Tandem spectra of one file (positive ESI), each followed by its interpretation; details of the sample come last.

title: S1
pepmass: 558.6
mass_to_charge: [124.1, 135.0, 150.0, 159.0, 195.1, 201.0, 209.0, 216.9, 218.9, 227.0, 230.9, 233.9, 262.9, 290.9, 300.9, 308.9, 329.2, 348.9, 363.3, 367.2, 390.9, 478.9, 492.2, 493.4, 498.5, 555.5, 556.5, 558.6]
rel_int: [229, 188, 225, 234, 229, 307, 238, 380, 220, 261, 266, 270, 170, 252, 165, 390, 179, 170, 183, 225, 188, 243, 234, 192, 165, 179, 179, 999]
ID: Reads as inorganic or metal-containing ion. RT = 10.7 min

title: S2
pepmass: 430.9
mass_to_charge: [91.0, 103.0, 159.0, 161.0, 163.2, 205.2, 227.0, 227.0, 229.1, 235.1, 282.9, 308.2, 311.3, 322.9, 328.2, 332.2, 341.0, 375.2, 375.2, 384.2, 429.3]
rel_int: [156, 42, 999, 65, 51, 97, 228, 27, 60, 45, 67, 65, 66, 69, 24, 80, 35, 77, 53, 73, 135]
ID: Reads as inorganic or metal-containing ion. RT = 10.5 min

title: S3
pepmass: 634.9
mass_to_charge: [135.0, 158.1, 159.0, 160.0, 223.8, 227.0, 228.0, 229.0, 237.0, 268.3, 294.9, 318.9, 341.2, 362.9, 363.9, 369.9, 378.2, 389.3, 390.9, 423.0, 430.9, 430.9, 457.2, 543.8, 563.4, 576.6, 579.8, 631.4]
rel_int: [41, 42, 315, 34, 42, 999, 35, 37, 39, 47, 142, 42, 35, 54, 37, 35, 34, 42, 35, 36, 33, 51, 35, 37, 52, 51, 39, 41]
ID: Reads as inorganic or metal-containing ion. RT = 10.2 min

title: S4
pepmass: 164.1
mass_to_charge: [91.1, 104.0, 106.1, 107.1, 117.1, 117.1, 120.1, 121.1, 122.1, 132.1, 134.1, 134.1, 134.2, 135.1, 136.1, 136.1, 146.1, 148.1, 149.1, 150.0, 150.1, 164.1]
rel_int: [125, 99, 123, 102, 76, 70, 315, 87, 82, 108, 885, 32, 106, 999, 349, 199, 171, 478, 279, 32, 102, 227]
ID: Likely formula C11H17N ([M+H]+, ion C11H18N+). Class: Pyridines and derivatives. RT = 10.6 min

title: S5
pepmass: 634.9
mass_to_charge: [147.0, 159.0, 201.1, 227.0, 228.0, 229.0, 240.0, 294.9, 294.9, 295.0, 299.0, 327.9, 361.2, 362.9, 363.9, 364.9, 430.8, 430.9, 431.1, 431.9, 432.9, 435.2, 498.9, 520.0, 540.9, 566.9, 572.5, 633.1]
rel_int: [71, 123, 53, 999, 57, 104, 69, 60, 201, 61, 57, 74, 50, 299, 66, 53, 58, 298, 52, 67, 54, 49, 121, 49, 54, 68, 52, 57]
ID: Reads as inorganic or metal-containing ion. RT = 10.5 min

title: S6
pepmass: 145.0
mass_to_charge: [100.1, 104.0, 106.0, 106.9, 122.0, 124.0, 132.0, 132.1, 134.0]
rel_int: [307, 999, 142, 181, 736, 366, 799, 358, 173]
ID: Reads as inorganic or metal-containing ion. RT = 10.7 min

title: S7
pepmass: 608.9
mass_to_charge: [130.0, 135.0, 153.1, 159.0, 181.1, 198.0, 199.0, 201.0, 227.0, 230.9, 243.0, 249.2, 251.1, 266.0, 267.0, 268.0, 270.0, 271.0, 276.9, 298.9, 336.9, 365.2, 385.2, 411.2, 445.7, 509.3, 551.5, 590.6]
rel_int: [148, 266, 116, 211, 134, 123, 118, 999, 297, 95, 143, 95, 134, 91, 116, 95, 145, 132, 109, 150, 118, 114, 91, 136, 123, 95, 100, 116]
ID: Reads as inorganic or metal-containing ion. RT = 10.6 min

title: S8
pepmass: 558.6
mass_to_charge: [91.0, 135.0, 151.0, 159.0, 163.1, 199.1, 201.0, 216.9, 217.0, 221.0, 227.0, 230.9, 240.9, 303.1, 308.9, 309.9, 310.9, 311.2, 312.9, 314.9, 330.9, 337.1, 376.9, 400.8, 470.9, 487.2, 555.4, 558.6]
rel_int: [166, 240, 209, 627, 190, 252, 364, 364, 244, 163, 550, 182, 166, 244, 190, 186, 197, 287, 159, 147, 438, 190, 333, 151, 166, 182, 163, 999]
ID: Reads as inorganic or metal-containing ion. RT = 10.5 min

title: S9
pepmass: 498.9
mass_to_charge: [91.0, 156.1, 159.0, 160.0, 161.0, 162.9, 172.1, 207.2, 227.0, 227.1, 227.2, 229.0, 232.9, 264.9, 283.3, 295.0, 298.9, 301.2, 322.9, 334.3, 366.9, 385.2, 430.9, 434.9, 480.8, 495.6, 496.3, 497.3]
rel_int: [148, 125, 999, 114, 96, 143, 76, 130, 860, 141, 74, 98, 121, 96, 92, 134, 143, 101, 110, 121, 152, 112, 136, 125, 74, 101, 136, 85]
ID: Reads as inorganic or metal-containing ion. This scan alone may not settle the call. RT = 10.3 min

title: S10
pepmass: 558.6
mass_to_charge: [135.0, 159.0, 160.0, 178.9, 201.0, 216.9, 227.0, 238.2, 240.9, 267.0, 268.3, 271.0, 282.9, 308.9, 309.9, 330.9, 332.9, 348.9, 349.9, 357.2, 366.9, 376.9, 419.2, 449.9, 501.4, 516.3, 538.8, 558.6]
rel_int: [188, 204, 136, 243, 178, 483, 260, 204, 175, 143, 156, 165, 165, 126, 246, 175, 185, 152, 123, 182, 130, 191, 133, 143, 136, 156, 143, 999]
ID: Reads as inorganic or metal-containing ion. RT = 10.2 min

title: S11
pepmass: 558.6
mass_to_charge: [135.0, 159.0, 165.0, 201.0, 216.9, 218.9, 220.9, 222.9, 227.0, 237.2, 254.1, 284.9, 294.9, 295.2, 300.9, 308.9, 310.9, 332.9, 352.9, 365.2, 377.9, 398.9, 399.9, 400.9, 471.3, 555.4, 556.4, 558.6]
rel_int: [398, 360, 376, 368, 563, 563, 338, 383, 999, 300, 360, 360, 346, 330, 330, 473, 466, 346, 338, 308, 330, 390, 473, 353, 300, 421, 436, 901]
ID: Reads as inorganic or metal-containing ion. RT = 10.3 min

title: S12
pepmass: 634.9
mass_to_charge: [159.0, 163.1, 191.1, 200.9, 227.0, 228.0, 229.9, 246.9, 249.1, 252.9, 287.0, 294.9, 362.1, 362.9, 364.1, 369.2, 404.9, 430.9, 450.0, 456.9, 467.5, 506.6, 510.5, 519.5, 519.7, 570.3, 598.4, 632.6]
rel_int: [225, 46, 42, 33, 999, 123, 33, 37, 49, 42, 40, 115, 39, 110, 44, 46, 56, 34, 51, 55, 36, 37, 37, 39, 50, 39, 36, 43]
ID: Reads as inorganic or metal-containing ion. RT = 10.8 min

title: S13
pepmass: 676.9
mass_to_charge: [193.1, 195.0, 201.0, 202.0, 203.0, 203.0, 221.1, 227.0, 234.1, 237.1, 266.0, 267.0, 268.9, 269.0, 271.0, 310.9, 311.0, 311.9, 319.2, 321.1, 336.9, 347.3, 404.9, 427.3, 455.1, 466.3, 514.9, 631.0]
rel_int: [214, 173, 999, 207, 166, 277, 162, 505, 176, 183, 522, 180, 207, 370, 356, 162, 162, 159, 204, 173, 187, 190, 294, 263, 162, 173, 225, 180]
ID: Reads as inorganic or metal-containing ion. RT = 10.2 min

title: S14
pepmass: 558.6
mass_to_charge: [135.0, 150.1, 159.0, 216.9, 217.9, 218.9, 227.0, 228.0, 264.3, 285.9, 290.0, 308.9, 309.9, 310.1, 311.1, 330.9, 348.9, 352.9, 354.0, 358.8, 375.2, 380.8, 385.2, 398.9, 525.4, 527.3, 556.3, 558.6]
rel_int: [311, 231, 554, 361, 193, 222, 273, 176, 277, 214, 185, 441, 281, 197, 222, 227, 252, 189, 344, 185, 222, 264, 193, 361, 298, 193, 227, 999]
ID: Reads as inorganic or metal-containing ion. RT = 10.4 min

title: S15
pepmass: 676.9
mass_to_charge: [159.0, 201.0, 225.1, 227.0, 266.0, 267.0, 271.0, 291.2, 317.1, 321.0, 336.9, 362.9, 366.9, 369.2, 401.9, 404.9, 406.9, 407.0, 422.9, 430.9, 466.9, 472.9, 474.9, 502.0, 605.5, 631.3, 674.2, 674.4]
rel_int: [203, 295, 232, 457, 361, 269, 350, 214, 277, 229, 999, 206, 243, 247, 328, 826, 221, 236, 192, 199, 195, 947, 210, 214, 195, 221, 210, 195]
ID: Reads as inorganic or metal-containing ion. RT = 10.8 min

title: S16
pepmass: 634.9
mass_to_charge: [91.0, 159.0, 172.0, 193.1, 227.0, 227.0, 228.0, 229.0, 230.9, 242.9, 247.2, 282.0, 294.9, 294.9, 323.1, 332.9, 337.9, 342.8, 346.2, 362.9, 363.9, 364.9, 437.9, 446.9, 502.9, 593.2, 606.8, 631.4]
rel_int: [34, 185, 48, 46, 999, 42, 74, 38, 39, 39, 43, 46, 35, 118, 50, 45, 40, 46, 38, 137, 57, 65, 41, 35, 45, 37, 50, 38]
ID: Reads as inorganic or metal-containing ion. RT = 10.5 min

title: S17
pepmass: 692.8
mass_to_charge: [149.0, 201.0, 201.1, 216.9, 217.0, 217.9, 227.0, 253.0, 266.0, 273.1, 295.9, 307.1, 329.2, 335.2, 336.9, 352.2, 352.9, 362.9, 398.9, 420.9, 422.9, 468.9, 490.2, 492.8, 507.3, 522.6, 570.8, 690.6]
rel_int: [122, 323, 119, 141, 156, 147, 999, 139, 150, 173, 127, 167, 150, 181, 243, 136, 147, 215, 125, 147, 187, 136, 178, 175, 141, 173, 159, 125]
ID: Reads as inorganic or metal-containing ion. RT = 10.6 min

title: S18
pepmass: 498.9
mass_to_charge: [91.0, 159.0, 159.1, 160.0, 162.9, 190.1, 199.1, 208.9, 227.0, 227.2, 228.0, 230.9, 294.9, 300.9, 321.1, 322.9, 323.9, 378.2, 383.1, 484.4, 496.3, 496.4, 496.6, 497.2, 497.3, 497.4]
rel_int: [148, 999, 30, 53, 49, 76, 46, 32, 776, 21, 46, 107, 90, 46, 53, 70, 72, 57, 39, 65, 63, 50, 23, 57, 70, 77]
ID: Reads as inorganic or metal-containing ion. RT = 10.3 min

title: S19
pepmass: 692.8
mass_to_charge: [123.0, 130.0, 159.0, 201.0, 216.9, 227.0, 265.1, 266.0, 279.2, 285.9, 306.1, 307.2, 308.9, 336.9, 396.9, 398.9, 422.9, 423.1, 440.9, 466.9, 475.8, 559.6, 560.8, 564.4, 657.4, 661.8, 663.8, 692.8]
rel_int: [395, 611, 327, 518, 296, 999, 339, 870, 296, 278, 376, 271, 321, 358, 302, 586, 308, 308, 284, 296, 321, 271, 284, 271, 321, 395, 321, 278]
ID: Reads as inorganic or metal-containing ion. RT = 10.5 min
